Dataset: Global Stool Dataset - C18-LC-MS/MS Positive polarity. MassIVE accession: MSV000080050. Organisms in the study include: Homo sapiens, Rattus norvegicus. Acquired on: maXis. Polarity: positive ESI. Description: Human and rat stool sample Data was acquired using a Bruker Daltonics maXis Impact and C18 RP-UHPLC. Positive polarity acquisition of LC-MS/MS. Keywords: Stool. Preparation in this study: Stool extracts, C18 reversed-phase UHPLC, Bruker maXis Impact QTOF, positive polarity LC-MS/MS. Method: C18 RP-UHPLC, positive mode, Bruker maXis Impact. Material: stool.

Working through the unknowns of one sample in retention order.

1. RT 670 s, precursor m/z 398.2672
398.2656: 100 C23H37NNaO3+ precursor; 388.2367: 4; 383.1307: 3; 373.2275: 5; 356.0945: 3; 337.2727: 4; 337.1808: 10; 335.1756: 4; 322.1470: 3; 321.1916: 4; 319.1607: 4; 316.9808: 3; 303.1921: 6 C17H28NaO3+ loss of C6H9N; 281.1005: 4; 267.1630: 4; 252.1530: 5; 228.0321: 3; 225.8193: 4; 222.1246: 3 C14H17NNa+; 207.0926: 4; 189.0698: 8; 188.0662: 44 C9H11NNaO2+; 185.0625: 3; 184.0903: 3; 183.1128: 6; 170.0636: 3; 151.8214: 3; 150.0265: 3; 147.1191: 4; 137.0765: 3; 132.0958: 3; 120.0798: 3 C8H10N+; 119.0865: 3 C9H11+; 105.0709: 6 C8H9+; 104.0698: 4 C4H10NO2+; 101.0604: 4 C5H9O2+
Interpretation: Tentatively N-Tetradecanoylphenylalanine, CCCCCCCCCCCCCC(=O)NC(Cc1ccccc1)C(=O)O or a related isomer (C23H37NO3, [M+Na]+). This ion alone may not settle the call. (p = 0.51)

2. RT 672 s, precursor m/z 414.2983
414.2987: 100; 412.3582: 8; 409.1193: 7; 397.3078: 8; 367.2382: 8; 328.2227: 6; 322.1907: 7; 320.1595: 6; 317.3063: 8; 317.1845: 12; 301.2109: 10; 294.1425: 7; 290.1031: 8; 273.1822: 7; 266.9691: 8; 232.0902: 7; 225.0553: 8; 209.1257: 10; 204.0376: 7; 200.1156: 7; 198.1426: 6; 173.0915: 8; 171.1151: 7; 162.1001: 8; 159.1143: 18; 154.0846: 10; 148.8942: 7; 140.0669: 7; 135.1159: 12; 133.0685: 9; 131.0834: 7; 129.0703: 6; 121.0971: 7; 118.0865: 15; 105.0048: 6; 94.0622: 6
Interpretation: Tentative composition C24H41NNaO3+. This ion alone may not settle the call.

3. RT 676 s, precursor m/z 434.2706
434.2709: 100 C23H41NNaO3S+ precursor; 432.3611: 20; 431.3631: 12; 406.2497: 7; 355.2062: 6; 317.1806: 9; 304.1433: 6; 295.2003: 7; 293.1853: 6; 277.0892: 6; 272.0893: 8; 223.1509: 7 C14H23S+; 204.1483: 7; 203.1810: 9; 200.0960: 6; 192.1407: 6 C9H22NOS+; 180.0752: 6; 172.0397: 18; 171.1178: 6 C13H15+; 166.0888: 12 C6H16NO2S+; 165.0541: 9 C9H9O3+; 150.0583: 7 C5H12NO2S+; 145.1014: 6 C11H13+; 143.0895: 6 C8H15S+; 137.1301: 6; 136.0777: 9 C5H14NOS+; 133.0991: 7; 133.0297: 17 C8H5O2+; 123.0803: 6 C8H11O+; 122.0944: 6 C6H13NNa+; 121.0661: 6; 119.0847: 10 C9H11+; 106.0707: 6; 105.0700: 9 C8H9+; 104.0549: 9; 91.0606: 6
Interpretation: Ion formula C23H41NNaO3S+; adduct and structure open. Class: Carboxylic acids and derivatives. This ion alone may not settle the call. (p = 0.98)

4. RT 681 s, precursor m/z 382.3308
362.1931: 8; 339.2358: 10; 339.1809: 7; 324.2590: 7; 313.2052: 11; 263.2333: 11; 263.1633: 8; 252.1183: 7; 249.2230: 7 C17H29O+; 248.1227: 8; 237.1228: 8; 235.0002: 9; 218.0904: 7; 203.0903: 8; 188.9386: 7; 185.1302: 8; 177.1594: 8; 165.1511: 7; 155.9863: 8; 151.1510: 8; 143.0276: 10; 141.0685: 7 C11H9+; 137.1277: 7; 133.1057: 8; 128.9980: 10; 124.0813: 7; 121.0994: 7; 119.0867: 8; 118.0858: 34 C5H12NO2+; 109.1055: 8; 105.0702: 11 C8H9+; 101.9094: 7; 101.0794: 7; 100.0755: 100 C5H10NO+; 95.0839: 14; 92.0775: 8
Interpretation: Tentative composition C23H44NO3+. (p = 0.88)

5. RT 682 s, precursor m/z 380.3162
334.3046: 10; 319.1631: 6; 293.2908: 5; 263.2348: 11 C18H31O+; 247.2343: 4; 246.2375: 6; 245.2259: 6 C18H29+; 226.1165: 5; 210.1928: 4; 203.1772: 6; 189.1666: 6; 175.1454: 9; 167.1368: 4; 166.0865: 5 C9H12NO2+; 163.1455: 10; 161.1335: 12 C12H17+; 151.1474: 6 C11H19+; 147.1176: 8 C11H15+; 146.9770: 4; 137.1328: 14 C10H17+; 133.1026: 9; 123.1164: 9 C9H15+; 121.1016: 23 C9H13+; 120.0829: 7; 119.0847: 10 C9H11+; 118.0866: 100 C5H12NO2+; 111.0785: 7; 109.1000: 6 C8H13+; 107.0853: 5 C8H11+; 106.0702: 9; 105.0726: 11; 103.1230: 5; 101.0612: 8; 100.0746: 18 C5H10NO+; 95.0857: 15 C7H11+; 93.0694: 11 C7H9+
Interpretation: Tentatively the lipid FA 18:2 amide of norvaline (C23H41NO3, [M+H]+). (p = 0.53)

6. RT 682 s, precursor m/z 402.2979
402.2974: 100 C25H40NO3+ precursor; 386.3447: 12; 377.1663: 4; 352.2676: 4; 330.2605: 5; 303.2351: 5; 288.2486: 5; 269.2260: 9 C20H29+; 257.1520: 8 C17H21O2+; 229.2012: 4; 203.1808: 6 C15H23+; 197.0791: 4; 195.0695: 6; 175.1494: 4 C13H19+; 171.1167: 6 C13H15+; 165.1639: 7 C12H21+; 157.1079: 4; 156.0906: 4; 147.1163: 5 C11H15+; 139.0960: 4; 138.0899: 8 C8H12NO+; 136.1008: 4; 135.0778: 4; 133.1013: 6 C10H13+; 131.0866: 4 C10H11+; 123.0765: 5; 122.0943: 4; 122.0675: 5; 121.1124: 4; 121.0653: 38 C8H9O+; 119.0865: 11 C9H11+; 118.0869: 10 C5H12NO2+; 117.0691: 7 C9H9+; 107.0829: 4; 105.0695: 15 C8H9+; 104.0560: 4
Interpretation: Ion C25H40NO3+, likely [M+H]+ of C25H39NO3; structure open. A better scan would help confirm this. (p = 0.76)

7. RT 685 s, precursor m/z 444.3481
426.2744: 15; 335.1699: 13; 328.2589: 12; 289.2439: 13; 277.1389: 12; 259.1770: 12; 256.2159: 14; 233.1059: 12; 227.1027: 12; 216.9765: 12; 197.0876: 12; 186.9875: 12; 182.0813: 71 C9H12NO3+; 180.1007: 66 C10H14NO2+; 178.1227: 12 C11H16NO+; 166.0824: 12; 165.0559: 90 C9H9O3+; 163.1546: 13; 163.0751: 13 C10H11O2+; 160.9406: 13; 148.0441: 19; 138.1002: 16; 137.0730: 12; 136.0766: 75 C8H10NO+; 132.1004: 12 C6H14NO2+; 123.0442: 25 C7H7O2+; 121.0830: 13; 121.0621: 12; 120.0817: 100 C8H10N+; 119.0505: 12; 118.0855: 14 C5H12NO2+; 118.0693: 12; 109.1028: 21; 103.0565: 18; 92.0585: 12; 87.9981: 12
Interpretation: Ion C28H46NO3+, likely [M+H]+ of C28H45NO3; structure open. (p = 0.74)

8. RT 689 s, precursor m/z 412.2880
364.3431: 13; 364.2859: 30; 340.2253: 9; 331.2062: 10 C21H31OS+ loss of C2H11NO2; 318.2839: 16; 295.1935: 13; 293.1801: 8; 263.2438: 11; 254.0062: 10; 243.1674: 12; 226.1631: 8 C13H24NS+; 210.1907: 9; 205.1977: 8; 205.1202: 20 C13H17O2+; 199.1440: 8; 191.1112: 10 C9H19O2S+; 190.0963: 8; 175.1496: 15 C10H23S+; 164.1107: 9 C7H18NOS+; 151.0744: 50 C9H11O2+; 150.0583: 100 C5H12NO2S+; 149.0161: 10; 148.0620: 14; 147.1173: 11 C11H15+; 135.1140: 10; 134.0316: 9; 133.1014: 21 C10H13+; 133.0571: 9; 133.0314: 60 C5H9O2S+; 123.1128: 12; 110.0740: 10; 104.0535: 35 C4H10NS+; 97.9063: 9; 95.0875: 14; 91.0550: 8 C7H7+; 59.9591: 9
Interpretation: Probably FA 18:2 amide of methionine, C23H41NO3S, as [M+H]+. (p = 0.76)

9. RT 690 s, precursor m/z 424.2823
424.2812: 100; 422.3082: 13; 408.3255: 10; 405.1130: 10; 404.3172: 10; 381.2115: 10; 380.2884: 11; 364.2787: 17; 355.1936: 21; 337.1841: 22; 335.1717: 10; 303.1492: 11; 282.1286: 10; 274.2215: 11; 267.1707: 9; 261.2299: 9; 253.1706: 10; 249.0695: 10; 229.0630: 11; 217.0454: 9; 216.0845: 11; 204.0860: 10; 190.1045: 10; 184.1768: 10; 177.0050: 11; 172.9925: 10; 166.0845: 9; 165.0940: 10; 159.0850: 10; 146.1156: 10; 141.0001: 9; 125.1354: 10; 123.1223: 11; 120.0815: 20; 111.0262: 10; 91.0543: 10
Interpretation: Tentative composition C25H39NNaO3+. This ion alone may not settle the call. Some main peaks are unassigned, so the spectrum may be mixed.

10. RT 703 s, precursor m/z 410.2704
410.2709: 100 C21H41NNaO3S+ precursor; 392.3365: 9; 362.3294: 9; 355.1912: 10; 349.3229: 15; 349.2709: 9 C20H38NaO3+ loss of CH3NS; 340.2178: 13; 332.0728: 9; 330.2497: 9; 317.2355: 11; 286.1454: 9; 267.1803: 9; 247.2406: 10; 241.1958: 9 C18H25+; 227.1445: 10; 223.7719: 11; 202.0915: 10; 201.1602: 15; 199.0261: 11; 198.0878: 11; 191.1418: 9; 191.1046: 9 C10H16NaO2+; 188.0661: 21; 176.1517: 10; 173.0377: 10; 172.0425: 13 C7H10NO2S+; 171.0293: 9; 163.1444: 9; 150.0605: 19; 138.1352: 11; 133.1006: 20 C10H13+; 123.1156: 18; 123.0781: 10 C6H12NaO+; 121.1036: 9; 120.0777: 15 C6H11NNa+; 107.0597: 9
Interpretation: Tentative composition C21H41NNaO3S+. This ion alone may not settle the call. (p = 0.83)

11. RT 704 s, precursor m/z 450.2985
450.2975: 100 C27H41NNaO3+ precursor; 287.2376: 7 C20H31O+; 269.2287: 5; 245.2238: 4; 213.1623: 3; 203.1795: 12 C15H23+; 199.1442: 7; 189.1616: 6; 189.0749: 4; 188.1074: 4 C12H14NO+; 188.0678: 20 C9H11NNaO2+; 185.1330: 6 C14H17+; 175.1474: 5 C13H19+; 175.1121: 6 C12H15O+; 171.1154: 10; 167.0935: 5; 166.0856: 40 C9H12NO2+; 161.1321: 5 C12H17+; 157.1020: 5 C12H13+; 149.0597: 5 C9H9O2+; 145.1010: 5 C11H13+; 143.0866: 7 C11H11+; 135.1141: 4; 135.0794: 5 C9H11O+; 133.1006: 10 C10H13+; 131.0864: 4 C10H11+; 129.0704: 5 C10H9+; 121.0821: 7; 120.0807: 77 C8H10N+; 119.0850: 12 C9H11+; 117.0701: 5 C9H9+; 107.0870: 5; 106.0731: 5; 105.0689: 13 C8H9+; 103.0545: 16 C8H7+; 91.0531: 4
Interpretation: Tentative composition C27H41NNaO3+. This ion alone may not settle the call. (p = 0.69)

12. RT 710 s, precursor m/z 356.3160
339.2321: 7; 336.2148: 11; 321.2165: 7; 319.1880: 13; 310.3192: 14; 276.1997: 7; 265.2510: 10 C18H33O+ loss of C3H9NO2; 255.2080: 9; 247.2439: 7 C18H31+; 239.2380: 7 C16H31O+; 231.1251: 7; 221.2367: 7; 205.1178: 8; 203.1837: 7; 177.1624: 13 C13H21+; 175.1548: 8; 175.1085: 7; 173.1348: 8; 162.0645: 7; 161.1347: 8; 160.1173: 8; 159.1192: 13; 157.1826: 7; 151.1656: 7; 149.0906: 7; 148.0875: 7; 146.0506: 8; 135.1216: 11; 130.0408: 7; 124.8352: 8; 124.0835: 9; 119.0914: 11; 118.0863: 100 C5H12NO2+; 103.0584: 7; 96.0856: 7; 95.0864: 22 C7H11+
Interpretation: Tentatively N-Palmitoyl valine, CCCCCCCCCCCCCCCC(=O)NC(C(=O)O)C(C)C or a related isomer (C21H41NO3, [M+H]+). Class: Carboxylic acids and derivatives. (p = 0.66).
Structure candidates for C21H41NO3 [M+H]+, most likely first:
- 15% N-Palmitoyl valine, CCCCCCCCCCCCCCCC(=O)NC(C(=O)O)C(C)C
- 85% none of these

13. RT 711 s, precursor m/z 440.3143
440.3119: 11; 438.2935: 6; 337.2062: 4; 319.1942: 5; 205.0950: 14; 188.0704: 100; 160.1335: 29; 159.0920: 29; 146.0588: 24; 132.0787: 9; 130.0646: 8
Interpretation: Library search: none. Ranked ion formulas (unconfirmed): C21H47NO6P+, score 0.30.

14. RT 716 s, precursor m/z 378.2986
378.2979: 29 C23H40NO3+ precursor; 376.3186: 14; 354.1769: 9; 353.1772: 8; 337.2707: 10 C21H37O3+ loss of C2H3N; 337.1613: 7; 336.1662: 16; 335.1620: 21; 333.1486: 8; 298.2791: 8; 282.2747: 12; 266.2556: 6; 265.2577: 7; 263.1149: 7; 248.2623: 8; 219.0660: 7; 211.0233: 7; 188.9997: 11; 188.0035: 7; 185.0490: 12; 185.0064: 19; 184.9874: 8; 182.9970: 10; 179.0337: 10; 174.9890: 7; 168.9952: 9; 165.0211: 8; 163.1507: 9; 151.0053: 7; 140.0692: 8 C7H10NO2+; 138.0910: 12 C8H12NO+; 130.9985: 8; 122.0695: 22; 121.0649: 100 C8H9O+; 103.0553: 26 C8H7+; 93.0700: 7 C7H9+
Interpretation: Tentative composition C23H40NO3+. (p = 0.54)

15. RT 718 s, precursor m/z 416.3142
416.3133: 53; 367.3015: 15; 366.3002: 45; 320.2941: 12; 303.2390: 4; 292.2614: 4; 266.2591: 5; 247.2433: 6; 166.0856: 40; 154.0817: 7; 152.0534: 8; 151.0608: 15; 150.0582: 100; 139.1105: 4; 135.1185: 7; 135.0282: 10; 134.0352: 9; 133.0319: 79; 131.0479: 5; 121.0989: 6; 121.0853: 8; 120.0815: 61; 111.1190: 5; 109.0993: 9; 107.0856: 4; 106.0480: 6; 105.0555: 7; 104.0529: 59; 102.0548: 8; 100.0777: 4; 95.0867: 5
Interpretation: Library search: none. No confident formula. Small ions: 120.0815 C8H10N+, 102.0548 C4H8NO2+. Often a marker: 120.0815 (phenylalanine immonium); isomers are possible.

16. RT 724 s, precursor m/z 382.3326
339.2361: 7; 339.1626: 4; 336.3252: 5 C22H42NO+ loss of CH2O2; 304.1328: 4; 265.2545: 15 C18H33O+; 247.2450: 5; 233.2303: 4; 214.2529: 5 C14H32N+; 206.9898: 4; 169.1551: 5; 163.1476: 7 C12H19+; 159.0072: 4; 151.1169: 4; 149.1333: 6 C11H17+; 135.1177: 23 C10H15+; 135.0779: 4; 133.1030: 5; 132.1031: 16 C6H14NO2+; 128.1439: 4 C8H18N+; 125.1398: 4; 123.1179: 15 C9H15+; 121.1012: 14 C9H13+; 120.0799: 4 C8H10N+; 118.0862: 100 C5H12NO2+; 109.1019: 15 C8H13+; 107.0851: 11 C8H11+; 105.0687: 4 C8H9+; 97.1021: 4 C7H13+; 95.1062: 6; 95.0848: 17 C7H11+; 86.9107: 4
Interpretation: Tentatively the lipid FA 18:1 amide of norvaline (C23H43NO3, [M+H]+). (p = 0.54)
